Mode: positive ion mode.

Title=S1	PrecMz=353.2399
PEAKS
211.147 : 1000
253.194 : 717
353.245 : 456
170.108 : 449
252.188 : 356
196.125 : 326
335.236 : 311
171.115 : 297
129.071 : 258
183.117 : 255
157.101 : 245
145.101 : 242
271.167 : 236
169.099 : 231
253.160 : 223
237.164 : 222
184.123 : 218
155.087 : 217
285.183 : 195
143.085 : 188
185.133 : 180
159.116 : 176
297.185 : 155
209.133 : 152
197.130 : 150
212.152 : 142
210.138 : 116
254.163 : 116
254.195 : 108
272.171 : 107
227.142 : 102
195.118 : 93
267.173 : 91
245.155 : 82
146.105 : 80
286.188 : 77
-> Low-mass fragments fit 145.101 C11H13+. No confident formula. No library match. It comes off at 4.4 min.

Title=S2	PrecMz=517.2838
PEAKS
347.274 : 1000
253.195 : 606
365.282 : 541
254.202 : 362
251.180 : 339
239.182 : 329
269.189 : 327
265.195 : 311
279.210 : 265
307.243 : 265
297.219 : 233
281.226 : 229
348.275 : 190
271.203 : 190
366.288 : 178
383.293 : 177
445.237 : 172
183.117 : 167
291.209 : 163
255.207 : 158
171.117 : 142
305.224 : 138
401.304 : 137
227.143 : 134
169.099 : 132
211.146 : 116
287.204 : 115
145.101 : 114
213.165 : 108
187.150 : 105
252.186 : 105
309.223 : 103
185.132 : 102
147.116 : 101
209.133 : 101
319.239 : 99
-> Low-mass fragments fit 171.117 C13H15+, 145.101 C11H13+. No confident formula. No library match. It comes off at 4.5 min.

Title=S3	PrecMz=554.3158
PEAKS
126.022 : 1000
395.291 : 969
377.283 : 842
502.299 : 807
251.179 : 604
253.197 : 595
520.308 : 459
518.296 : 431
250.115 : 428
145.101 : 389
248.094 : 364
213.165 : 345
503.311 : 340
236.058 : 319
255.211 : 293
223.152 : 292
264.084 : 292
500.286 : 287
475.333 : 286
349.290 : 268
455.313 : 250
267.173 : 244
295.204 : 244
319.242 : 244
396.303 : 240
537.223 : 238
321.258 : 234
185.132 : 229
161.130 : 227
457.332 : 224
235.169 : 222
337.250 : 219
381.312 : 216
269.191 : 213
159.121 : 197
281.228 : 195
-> Ion formula probably C29H48NO7S+. This scan alone may not settle the call. It comes off at 4.5 min.

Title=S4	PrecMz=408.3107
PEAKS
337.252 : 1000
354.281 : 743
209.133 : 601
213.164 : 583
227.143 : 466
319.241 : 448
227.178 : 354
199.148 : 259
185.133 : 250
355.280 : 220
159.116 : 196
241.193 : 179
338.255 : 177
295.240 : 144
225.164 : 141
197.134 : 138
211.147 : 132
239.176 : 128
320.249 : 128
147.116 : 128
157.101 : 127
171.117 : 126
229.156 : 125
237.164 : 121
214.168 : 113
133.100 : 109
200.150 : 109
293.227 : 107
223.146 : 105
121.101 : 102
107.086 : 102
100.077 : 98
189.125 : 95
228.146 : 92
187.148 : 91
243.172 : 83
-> The ion is C24H42NO4+. It comes off at 4.5 min.

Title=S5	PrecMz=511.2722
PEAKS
377.283 : 1000
267.174 : 838 "C19H23O+"
395.293 : 782
413.305 : 614 "C27H41O3+ (H2O4S lost)"
173.095 : 404 "C12H13O+"
431.314 : 401 "C27H43O4+ (SO3 lost)"
475.252 : 259 "C27H39O5S+ (2 H2O lost)"
378.289 : 222
396.295 : 208
265.159 : 182 "C19H21O+"
414.305 : 181
249.162 : 180
225.126 : 161 "C16H17O+"
268.177 : 160
239.142 : 151
209.133 : 147 "C16H17+"
266.162 : 136
213.127 : 128 "C15H17O+"
227.140 : 127
183.117 : 127 "C14H15+"
337.253 : 122 "C24H33O+"
184.074 : 116
432.319 : 116
223.148 : 101 "C17H19+"
251.143 : 98 "C18H19O+"
252.150 : 97
199.110 : 95
293.190 : 94
279.176 : 90
237.127 : 90 "C17H17O+"
207.117 : 88 "C16H15+"
397.306 : 87
201.128 : 86
185.132 : 85 "C14H17+"
211.111 : 85 "C15H15O+"
197.131 : 82
-> Ion formula probably C27H43O7S+. Likely class: Steroids and steroid derivatives. It comes off at 4.6 min.

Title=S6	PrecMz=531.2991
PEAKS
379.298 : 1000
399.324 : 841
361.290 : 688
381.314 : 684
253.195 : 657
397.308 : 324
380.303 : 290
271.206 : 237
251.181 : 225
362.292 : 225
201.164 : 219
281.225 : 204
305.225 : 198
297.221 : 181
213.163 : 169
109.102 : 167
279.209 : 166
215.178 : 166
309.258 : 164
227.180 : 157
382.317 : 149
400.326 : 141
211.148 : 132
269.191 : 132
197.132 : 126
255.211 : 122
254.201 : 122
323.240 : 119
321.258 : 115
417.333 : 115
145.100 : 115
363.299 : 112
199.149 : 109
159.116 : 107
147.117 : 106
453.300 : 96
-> Ion formula probably C27H47O8S+. This scan alone may not settle the call. Much of the strong signal is not assigned to this ion. It comes off at 4.6 min.

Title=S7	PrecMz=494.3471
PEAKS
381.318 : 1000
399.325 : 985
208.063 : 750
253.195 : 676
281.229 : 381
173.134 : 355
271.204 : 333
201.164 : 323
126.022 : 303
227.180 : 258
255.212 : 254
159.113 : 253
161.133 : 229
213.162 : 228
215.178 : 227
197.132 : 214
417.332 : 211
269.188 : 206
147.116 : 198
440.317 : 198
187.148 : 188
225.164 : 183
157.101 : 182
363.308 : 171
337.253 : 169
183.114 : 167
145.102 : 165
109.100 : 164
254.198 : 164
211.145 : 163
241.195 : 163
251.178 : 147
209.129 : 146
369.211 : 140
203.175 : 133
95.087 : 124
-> Ion formula probably C28H48NO6+. It comes off at 4.6 min.

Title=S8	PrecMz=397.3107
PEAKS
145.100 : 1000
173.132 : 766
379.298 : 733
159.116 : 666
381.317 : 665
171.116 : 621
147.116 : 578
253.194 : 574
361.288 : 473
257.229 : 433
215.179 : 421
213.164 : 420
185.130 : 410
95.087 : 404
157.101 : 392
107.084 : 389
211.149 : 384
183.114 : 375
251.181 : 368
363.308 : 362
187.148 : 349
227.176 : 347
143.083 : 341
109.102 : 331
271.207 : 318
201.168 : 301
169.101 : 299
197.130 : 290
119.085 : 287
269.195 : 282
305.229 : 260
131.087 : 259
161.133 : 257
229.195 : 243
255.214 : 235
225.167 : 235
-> The ion is C27H41O2+. It comes off at 4.6 min.

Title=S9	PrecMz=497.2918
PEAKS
208.064 : 1000
126.022 : 745
381.314 : 669
399.325 : 589 "C27H43O2+ (H2O4S lost)"
253.195 : 313 "C19H25+"
159.117 : 303 "C12H15+"
145.102 : 296 "C11H13+"
363.304 : 276
157.100 : 236 "C12H13+"
197.133 : 224 "C15H17+"
147.117 : 221 "C11H15+"
199.148 : 220 "C15H19+"
211.147 : 199 "C16H19+"
173.131 : 198
95.086 : 196 "C7H11+"
161.133 : 194 "C12H17+"
382.318 : 194
257.226 : 190 "C19H29+"
269.191 : 188
213.165 : 183
400.330 : 182
229.159 : 179 "C16H21O+"
201.164 : 176 "C15H21+"
255.210 : 176
105.070 : 174 "C8H9+"
271.205 : 173 "C19H27O+"
281.226 : 173 "C21H29+"
251.178 : 167 "C19H23+"
225.163 : 158 "C17H21+"
287.200 : 154 "C19H27O2+"
171.117 : 151 "C13H15+"
187.148 : 148 "C14H19+"
271.238 : 137
185.131 : 135
149.131 : 133 "C11H17+"
135.117 : 131 "C10H15+"
-> Ion formula probably C27H45O6S+. This scan alone may not settle the call. It comes off at 4.6 min.

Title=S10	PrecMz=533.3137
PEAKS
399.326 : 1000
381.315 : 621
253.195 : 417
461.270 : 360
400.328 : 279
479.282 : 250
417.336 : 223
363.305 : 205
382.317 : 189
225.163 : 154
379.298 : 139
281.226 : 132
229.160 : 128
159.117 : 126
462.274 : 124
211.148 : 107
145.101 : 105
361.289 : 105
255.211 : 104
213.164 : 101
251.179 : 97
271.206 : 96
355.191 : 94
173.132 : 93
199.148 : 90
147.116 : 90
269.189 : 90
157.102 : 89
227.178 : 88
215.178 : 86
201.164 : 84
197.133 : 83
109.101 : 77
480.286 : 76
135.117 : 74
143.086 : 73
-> The ion is C27H49O8S+. It comes off at 4.6 min.

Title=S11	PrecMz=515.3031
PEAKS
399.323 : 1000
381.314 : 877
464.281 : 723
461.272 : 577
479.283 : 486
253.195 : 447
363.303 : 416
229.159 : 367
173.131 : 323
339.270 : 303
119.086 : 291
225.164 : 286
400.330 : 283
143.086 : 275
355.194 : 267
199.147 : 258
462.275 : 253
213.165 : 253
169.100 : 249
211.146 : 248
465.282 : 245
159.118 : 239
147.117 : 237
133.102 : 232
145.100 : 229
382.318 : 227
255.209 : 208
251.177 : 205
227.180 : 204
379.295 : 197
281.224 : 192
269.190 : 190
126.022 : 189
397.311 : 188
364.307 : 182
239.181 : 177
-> The ion is C27H47O7S+. It comes off at 4.7 min.

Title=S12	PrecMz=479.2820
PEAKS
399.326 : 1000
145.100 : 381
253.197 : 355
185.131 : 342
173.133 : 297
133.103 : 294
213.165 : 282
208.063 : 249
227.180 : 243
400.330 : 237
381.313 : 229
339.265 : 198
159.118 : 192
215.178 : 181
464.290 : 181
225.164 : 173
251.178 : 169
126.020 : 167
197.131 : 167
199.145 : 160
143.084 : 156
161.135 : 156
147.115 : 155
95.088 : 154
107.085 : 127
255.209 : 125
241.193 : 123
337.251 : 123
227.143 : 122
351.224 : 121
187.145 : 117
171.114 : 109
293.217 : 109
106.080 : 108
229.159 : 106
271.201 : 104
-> The ion is C27H43O5S+. It comes off at 4.7 min.

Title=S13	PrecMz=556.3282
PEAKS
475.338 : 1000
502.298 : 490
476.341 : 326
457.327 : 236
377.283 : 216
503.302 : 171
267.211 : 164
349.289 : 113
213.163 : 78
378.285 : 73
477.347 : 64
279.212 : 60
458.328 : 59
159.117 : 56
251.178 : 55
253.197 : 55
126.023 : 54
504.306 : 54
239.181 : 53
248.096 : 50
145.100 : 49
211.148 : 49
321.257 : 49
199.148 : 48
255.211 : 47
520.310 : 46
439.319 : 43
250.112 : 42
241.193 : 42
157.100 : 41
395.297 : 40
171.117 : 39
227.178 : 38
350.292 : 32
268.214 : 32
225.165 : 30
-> Ion formula probably C29H50NO7S+. This scan alone may not settle the call. It comes off at 4.7 min.

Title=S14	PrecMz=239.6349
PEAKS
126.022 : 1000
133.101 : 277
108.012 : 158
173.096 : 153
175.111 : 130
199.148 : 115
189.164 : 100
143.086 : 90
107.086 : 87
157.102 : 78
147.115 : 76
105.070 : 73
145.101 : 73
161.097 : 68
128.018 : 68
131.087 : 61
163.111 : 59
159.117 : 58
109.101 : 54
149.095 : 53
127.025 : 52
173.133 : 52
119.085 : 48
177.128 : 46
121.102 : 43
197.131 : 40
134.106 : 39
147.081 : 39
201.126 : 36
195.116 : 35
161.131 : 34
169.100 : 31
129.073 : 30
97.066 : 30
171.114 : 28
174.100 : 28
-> No confident formula. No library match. It comes off at 4.8 min.

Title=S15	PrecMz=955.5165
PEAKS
478.261 : 1000 "C26H40NO5S+"
479.265 : 283
353.246 : 160
480.260 : 82
335.236 : 67
460.251 : 57 "C26H38NO4S+"
354.249 : 31
461.256 : 21
342.170 : 21
336.238 : 18
126.020 : 17
481.271 : 12
-> Likely formula C26H39NO5S ([2M+H]+, ion C52H79N2O10S2+). Another ion of the same compound would help confirm this. It comes off at 4.8 min.

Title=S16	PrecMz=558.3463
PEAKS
504.314 : 1000 "C29H46NO4S+ (3 H2O lost)"
379.299 : 427 "C27H39O+"
505.317 : 343
145.101 : 193 "C11H13+"
253.194 : 185 "C19H25+"
126.022 : 173 "C2H8NO3S+"
250.111 : 165 "C10H20NO4S+"
380.303 : 146
227.180 : 137 "C17H23+"
159.118 : 135
241.196 : 131 "C18H25+"
213.163 : 125 "C16H21+"
457.329 : 123
255.212 : 105
199.148 : 83 "C15H19+"
506.314 : 78 "C25H48NO7S+ (C4H4 lost)"
458.334 : 77
281.227 : 70 "C21H29+"
269.191 : 58
171.117 : 58 "C13H15+"
351.303 : 57
185.132 : 55 "C14H17+"
173.133 : 52 "C13H17+"
201.162 : 51
242.198 : 48
157.101 : 46 "C12H13+"
187.147 : 43 "C14H19+"
215.178 : 40
133.100 : 39
254.199 : 38
147.116 : 38
522.330 : 38
361.290 : 37
267.209 : 35
251.180 : 35
222.079 : 35
-> [M+H]+ of C29H51NO7S; a weak lead is CC(CCCC(C)C1CCC2C3C(O)CC4CC(O)CCC4(C)C3CC(O)C12C)C(=O)NCCS(=O)(=O)O or something close to it. Likely class: Steroids and steroid derivatives. It comes off at 4.8 min.
Chance of each structure for C29H51NO7S [M+H]+: CC(CCCC(C)C1CCC2C3C(O)CC4CC(O)CCC4(C)C3CC(O)C12C)C(=O)NCCS(=O)(=O)O: 27%; CC(CCCC(C)C1C(O)CC2C3C(O)CC4CC(O)CCC4(C)C3CCC21C)C(=O)NCCS(=O)(=O)O (in silico): 6%; CC(CCCC(C)C1CCC2C3C(O)CC4CC(O)CC(O)C4(C)C3CCC12C)C(=O)NCCS(=O)(=O)O: 5%; something else: 62%

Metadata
Listed for the study as a whole: Alouatta sara, Amazona leucocephala, apteryx mantelli, Arapaima gigas
Acquired on: maXis
This injection: order: charadriiformes; extract: methanol (100%); material: gall bladder; method: positive ESI, C18, maXis qTOF
Title: BileAcid - AnimalExtracts 88 positive
MassIVE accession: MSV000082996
